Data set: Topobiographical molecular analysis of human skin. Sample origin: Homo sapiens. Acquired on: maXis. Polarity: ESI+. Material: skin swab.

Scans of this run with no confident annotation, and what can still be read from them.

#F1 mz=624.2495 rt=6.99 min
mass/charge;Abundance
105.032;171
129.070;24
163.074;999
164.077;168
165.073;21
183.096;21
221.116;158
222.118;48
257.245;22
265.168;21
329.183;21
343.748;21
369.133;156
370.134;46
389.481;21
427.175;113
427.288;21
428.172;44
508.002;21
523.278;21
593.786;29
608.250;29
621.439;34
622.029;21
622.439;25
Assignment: Ion formula probably C26H42NO16+. A better scan would help confirm this.
Annotated peaks: 105.032: C7H5O+ | 163.074: C10H11O2+ | 221.116: C13H17O3+ | 369.133: C14H25O11+

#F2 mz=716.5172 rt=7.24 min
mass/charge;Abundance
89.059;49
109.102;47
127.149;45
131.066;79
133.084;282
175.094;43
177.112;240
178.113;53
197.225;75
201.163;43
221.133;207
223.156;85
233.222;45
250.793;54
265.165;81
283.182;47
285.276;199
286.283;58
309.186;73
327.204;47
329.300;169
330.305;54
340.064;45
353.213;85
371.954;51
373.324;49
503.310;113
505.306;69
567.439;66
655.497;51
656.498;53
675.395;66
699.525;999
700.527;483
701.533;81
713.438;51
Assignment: Ion formula probably C35H74NO13+.

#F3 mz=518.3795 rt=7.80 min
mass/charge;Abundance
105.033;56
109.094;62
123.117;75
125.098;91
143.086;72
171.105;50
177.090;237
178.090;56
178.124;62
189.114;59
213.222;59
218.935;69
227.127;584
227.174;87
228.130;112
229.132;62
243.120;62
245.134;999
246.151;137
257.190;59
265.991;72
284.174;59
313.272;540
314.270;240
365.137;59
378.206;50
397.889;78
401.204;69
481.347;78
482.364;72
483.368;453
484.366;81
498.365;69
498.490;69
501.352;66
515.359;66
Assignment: Ion formula probably C26H57KNO6+. Another ion of the same compound would help confirm this.
